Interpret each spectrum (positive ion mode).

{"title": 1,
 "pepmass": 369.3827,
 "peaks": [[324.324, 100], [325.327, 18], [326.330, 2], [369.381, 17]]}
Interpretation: [M+H]+ of C23H48N2O; probably Stearamidopropyl dimethylamine, CCCCCCCCCCCCCCCCCC(=O)NCCCN(C)C or a near isomer. Likely class: Fatty Acyls. Retention 8.6 min.
Peaks:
  324.324 C21H42NO+ (C2H7N lost)
  369.381 precursor
Chance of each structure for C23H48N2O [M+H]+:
  Stearamidopropyl dimethylamine, CCCCCCCCCCCCCCCCCC(=O)NCCCN(C)C: 0.80
  something else: 0.20

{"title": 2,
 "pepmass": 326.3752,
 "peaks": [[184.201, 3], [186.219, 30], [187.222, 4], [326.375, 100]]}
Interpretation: The ion is C22H48N+. This scan alone may not settle the call. Retention 8.8 min.

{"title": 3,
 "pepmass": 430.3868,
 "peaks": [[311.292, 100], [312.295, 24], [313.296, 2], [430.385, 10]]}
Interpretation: Tentatively bis(2-hydroxyethyl)-methyl-(2-octadecanoyloxyethyl)azanium, CCCCCCCCCCCCCCCCCC(=O)OCC[N+](C)(CCO)CCO or a related isomer (C25H52NO4, [M]+). Retention 8.9 min.
Peaks:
  311.292 C20H39O2+
  430.385 precursor
Chance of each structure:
  bis(2-hydroxyethyl)-methyl-(2-octadecanoyloxyethyl)azanium, CCCCCCCCCCCCCCCCCC(=O)OCC[N+](C)(CCO)CCO as [M]+: 0.62
  2-(2-prop-2-enoxyethoxy)ethyl octadecanoate, C=CCOCCOCCOC(=O)CCCCCCCCCCCCCCCCC as [M+NH4]+: 0.04
  2-[2-[2-(methylamino)ethoxy]ethoxy]ethyl octadecanoate, CCCCCCCCCCCCCCCCCC(=O)OCCOCCOCCNC as [M+H]+: 0.03
  something else: 0.31

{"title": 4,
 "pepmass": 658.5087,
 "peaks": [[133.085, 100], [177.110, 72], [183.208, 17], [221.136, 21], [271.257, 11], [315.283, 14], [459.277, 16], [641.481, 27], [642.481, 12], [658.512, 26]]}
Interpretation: Tentatively C13-Alcohol-10-ethoxylate, CCCCCCCCCCCCCOCCOCCOCCOCCOCCOCCOCCOCCOCCOCCO or a related isomer (C33H68O11, [M+NH4]+). Retention 9.1 min.
Peaks:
  133.085 C6H13O3+
  177.110 C8H17O4+
  459.277 C20H43O11+
  641.481 C33H69O11+ (NH3 lost)
  642.481 C32H68NO11+ (CH4 lost)
  658.512 precursor
Chance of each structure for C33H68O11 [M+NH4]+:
  C13-Alcohol-10-ethoxylate, CCCCCCCCCCCCCOCCOCCOCCOCCOCCOCCOCCOCCOCCOCCO: 0.41
  CC(C)CCCCCCCCCCOCCOCCOCCOCCOCCOCCOCCOCCOCCOCCO: 0.04
  something else: 0.55

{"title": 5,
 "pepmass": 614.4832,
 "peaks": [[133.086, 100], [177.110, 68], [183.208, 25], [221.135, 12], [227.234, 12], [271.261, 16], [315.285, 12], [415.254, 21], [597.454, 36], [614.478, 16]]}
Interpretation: Tentatively CCCCCCCCCCCCCOCCOCCOCCOCCOCCOCCOCCOCCOCCO or a related isomer (C31H64O10, [M+NH4]+). Retention 9.1 min.
Peaks:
  133.086 C6H13O3+
  177.110 C8H17O4+
  227.234 C15H31O+
  271.261 C17H35O2+
  415.254 C18H39O10+
  597.454 C31H65O10+ (NH3 lost)
  614.478 precursor
Chance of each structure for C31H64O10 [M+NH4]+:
  CCCCCCCCCCCCCOCCOCCOCCOCCOCCOCCOCCOCCOCCO: 0.37
  CC(C)CCCCCCCCCCOCCOCCOCCOCCOCCOCCOCCOCCOCCO: 0.06
  CCCCCCCCCCC(C)COCCOCCOCCOCCOCCOCCOCCOCCOCCO: 0.04
  something else: 0.53

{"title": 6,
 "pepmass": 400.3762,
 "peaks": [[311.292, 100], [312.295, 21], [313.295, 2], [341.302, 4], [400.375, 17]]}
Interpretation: Tentatively 2-hydroxyethyl-dimethyl-(2-octadecanoyloxyethyl)azanium, CCCCCCCCCCCCCCCCCC(=O)OCC[N+](C)(C)CCO or a related isomer (C24H50NO3, [M]+). Retention 9.1 min.
Peaks:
  311.292 C20H39O2+ (C4H11NO lost)
  341.302 C21H41O3+ (C3H9N lost)
  400.375 precursor
Chance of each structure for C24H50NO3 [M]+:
  2-hydroxyethyl-dimethyl-(2-octadecanoyloxyethyl)azanium, CCCCCCCCCCCCCCCCCC(=O)OCC[N+](C)(C)CCO: 0.59
  something else: 0.41

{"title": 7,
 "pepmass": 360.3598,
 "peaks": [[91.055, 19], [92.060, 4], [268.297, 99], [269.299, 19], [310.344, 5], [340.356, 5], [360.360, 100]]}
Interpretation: Tentatively Cetalkonium, CCCCCCCCCCCCCCCC[N+](C)(C)Cc1ccccc1 or a related isomer (C25H46N, [M]+). This scan alone may not settle the call. Retention 9.1 min.
Peaks:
  91.055 C7H7+
  268.297 C18H38N+ (C7H8 lost)
  310.344 C21H44N+ (C4H2 lost)
  360.360 precursor
Chance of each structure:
  Cetalkonium, CCCCCCCCCCCCCCCC[N+](C)(C)Cc1ccccc1 as [M]+: 0.54
  N-benzyl-7-methyl-N-(7-methyloctyl)octan-1-amine, CC(C)CCCCCCN(CCCCCCC(C)C)Cc1ccccc1 as [M+H]+: 0.03
  something else: 0.43

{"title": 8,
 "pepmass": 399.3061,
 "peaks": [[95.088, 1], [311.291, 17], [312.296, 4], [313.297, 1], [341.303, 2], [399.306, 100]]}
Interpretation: Tentatively 2-[2-[2-(2-tridecan-7-yloxyethoxy)ethoxy]ethoxy]ethanol, CCCCCCC(CCCCCC)OCCOCCOCCOCCO or a related isomer (C21H44O5, [M+Na]+). Another ion of the same compound would help confirm this. Retention 9.2 min.
Peaks:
  311.291 C20H39O2+ (CH5NaO3 lost)
  341.303 C21H41O3+ (H3NaO2 lost)
  399.306 precursor

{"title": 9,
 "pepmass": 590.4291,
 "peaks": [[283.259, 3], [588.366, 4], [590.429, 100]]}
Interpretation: Tentative composition C30H62NaO9+. The selected precursor is its M+1 isotope peak. Retention 9.6 min.

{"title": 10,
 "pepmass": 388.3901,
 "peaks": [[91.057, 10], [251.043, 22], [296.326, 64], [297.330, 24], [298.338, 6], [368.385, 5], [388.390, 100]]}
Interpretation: The ion is C27H50N+. This scan alone may not settle the call. Much of the strong signal is not assigned to this ion. Retention 9.9 min.

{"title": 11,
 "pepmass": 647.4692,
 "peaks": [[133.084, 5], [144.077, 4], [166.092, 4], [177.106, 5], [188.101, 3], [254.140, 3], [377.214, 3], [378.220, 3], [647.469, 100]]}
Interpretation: Tentative composition C33H68NaO10+. This scan alone may not settle the call. Retention 9.9 min.

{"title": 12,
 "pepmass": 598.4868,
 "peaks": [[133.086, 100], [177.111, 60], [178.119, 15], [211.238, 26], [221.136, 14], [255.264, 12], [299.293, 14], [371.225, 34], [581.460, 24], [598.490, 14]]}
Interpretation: Tentatively CCCCCCCCCCCCCCCOCCOCCOCCOCCOCCOCCOCCOCCO or a related isomer (C31H64O9, [M+NH4]+). Retention 10.0 min.
Peaks:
  299.293 C19H39O2+
  371.225 C16H35O9+
  581.460 C31H65O9+ (NH3 lost)
  598.490 precursor
Chance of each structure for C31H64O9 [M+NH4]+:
  CCCCCCCCCCCCCCCOCCOCCOCCOCCOCCOCCOCCOCCO: 0.41
  something else: 0.59

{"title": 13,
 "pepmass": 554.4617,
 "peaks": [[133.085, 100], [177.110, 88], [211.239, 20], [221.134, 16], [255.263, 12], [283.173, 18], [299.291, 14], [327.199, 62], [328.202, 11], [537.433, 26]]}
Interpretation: Tentatively CCCCCCCCCCCCCCCOCCOCCOCCOCCOCCOCCOCCO or a related isomer (C29H60O8, [M+NH4]+). Retention 10.1 min.
Peaks:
  283.173 C12H27O7+
  299.291 C19H39O2+
  327.199 C14H31O8+
  537.433 C29H61O8+ (NH3 lost)
Chance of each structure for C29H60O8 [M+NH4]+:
  CCCCCCCCCCCCCCCOCCOCCOCCOCCOCCOCCOCCO: 0.54
  something else: 0.46

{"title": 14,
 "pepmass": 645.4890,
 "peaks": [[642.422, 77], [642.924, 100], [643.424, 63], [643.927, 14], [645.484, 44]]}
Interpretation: Tentative composition C34H70NaO9+. Another ion of the same compound would help confirm this. Much of the strong signal is not assigned to this ion. Retention 10.8 min.

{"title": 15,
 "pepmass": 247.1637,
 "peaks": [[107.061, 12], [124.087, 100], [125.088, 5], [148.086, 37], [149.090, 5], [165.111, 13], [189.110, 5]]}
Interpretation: Tentative composition C12H19N6+. Retention 14.2 min.
Peaks:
  107.061 C6H7N2+
  124.087 C6H10N3+
  148.086 C8H10N3+ (C4H9N3 lost)

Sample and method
Source given for the study: Homo sapiens
MS platform: maXis
Sample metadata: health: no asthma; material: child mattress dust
Study: Mattress Dust
Keywords: asthma
